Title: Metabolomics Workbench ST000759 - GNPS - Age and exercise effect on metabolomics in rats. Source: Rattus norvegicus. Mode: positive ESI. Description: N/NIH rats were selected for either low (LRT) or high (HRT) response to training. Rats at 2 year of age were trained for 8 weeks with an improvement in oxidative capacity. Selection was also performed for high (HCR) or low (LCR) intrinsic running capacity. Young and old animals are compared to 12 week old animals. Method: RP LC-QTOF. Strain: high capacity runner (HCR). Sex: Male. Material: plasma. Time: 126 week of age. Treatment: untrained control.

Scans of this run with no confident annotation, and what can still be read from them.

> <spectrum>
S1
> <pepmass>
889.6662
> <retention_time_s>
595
(88.1134, 60)
(89.1161, 7)
(575.4980, 44) C39H68K+
(576.5012, 90) C39H69K+•
(577.5186, 72) C37H69O4+
(578.5195, 128) C39H71K+•
(590.4785, 5)
(603.5311, 6) C41H72K+
(604.5291, 9)
(616.4865, 8)
(872.7393, 47)
(889.6676, 1000) precursor
END
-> Ion formula probably C55H94KO6+.

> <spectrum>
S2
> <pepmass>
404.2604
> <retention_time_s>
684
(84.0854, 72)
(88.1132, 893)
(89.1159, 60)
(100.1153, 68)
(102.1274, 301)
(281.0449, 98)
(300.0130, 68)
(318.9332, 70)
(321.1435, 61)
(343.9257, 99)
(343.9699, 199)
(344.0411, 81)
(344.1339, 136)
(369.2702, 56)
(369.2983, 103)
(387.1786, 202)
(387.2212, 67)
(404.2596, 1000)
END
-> By mass alone: 102.1274 C6H16N+, 88.1132 C5H14N+. No confident formula. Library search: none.

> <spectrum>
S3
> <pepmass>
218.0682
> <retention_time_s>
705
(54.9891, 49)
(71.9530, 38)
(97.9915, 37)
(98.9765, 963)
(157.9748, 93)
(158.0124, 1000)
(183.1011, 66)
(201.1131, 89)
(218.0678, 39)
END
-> Reads as calcium adduct ion (CaC7H16NO4+). Estimated probability 0.62.

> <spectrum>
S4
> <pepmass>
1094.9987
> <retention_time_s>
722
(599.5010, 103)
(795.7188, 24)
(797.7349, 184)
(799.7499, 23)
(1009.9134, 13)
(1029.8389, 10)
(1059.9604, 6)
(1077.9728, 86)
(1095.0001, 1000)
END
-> Ion formula probably C71H132NO6+.

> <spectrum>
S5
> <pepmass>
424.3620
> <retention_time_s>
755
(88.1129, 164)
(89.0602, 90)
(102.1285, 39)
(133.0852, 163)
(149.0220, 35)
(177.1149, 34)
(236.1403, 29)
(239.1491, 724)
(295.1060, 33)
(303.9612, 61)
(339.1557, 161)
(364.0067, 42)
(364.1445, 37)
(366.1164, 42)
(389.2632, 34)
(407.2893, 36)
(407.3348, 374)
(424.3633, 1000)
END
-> By mass alone: 102.1285 C6H16N+, 89.0602 C4H9O2+, 88.1129 C5H14N+. No confident formula. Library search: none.

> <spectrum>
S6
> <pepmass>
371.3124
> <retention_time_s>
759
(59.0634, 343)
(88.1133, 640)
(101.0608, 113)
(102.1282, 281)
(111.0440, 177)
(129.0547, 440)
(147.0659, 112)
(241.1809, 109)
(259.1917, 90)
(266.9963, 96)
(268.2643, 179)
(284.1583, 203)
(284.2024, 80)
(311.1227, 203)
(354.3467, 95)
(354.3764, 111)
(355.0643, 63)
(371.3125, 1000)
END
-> By mass alone: 102.1282 C6H16N+, 101.0608 C5H9O2+. No confident formula. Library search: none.

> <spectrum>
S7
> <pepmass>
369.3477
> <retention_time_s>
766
(88.1129, 60)
(95.0856, 19) C7H11+
(102.1282, 29)
(109.1008, 19) C8H13+
(133.1014, 18) C10H13+
(135.1173, 31) C10H15+
(147.1166, 66) C11H15+
(149.1317, 19)
(161.1323, 52) C12H17+
(175.1481, 26) C13H19+
(215.1786, 19) C16H23+
(243.2130, 18)
(259.2411, 23) C19H31+
(282.1794, 22)
(282.2178, 17)
(309.1558, 22)
(324.3259, 19)
(369.3517, 1000) precursor
END
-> Ion formula probably C27H45+. Estimated probability 0.80.

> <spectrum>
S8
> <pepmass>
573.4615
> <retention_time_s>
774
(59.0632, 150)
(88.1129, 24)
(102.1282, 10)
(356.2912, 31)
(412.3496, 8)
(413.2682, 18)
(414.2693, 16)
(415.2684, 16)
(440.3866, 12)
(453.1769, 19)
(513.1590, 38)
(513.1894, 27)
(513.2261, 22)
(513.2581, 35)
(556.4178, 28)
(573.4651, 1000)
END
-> By mass alone: 102.1282 C6H16N+, 88.1129 C5H14N+. No confident formula. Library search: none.
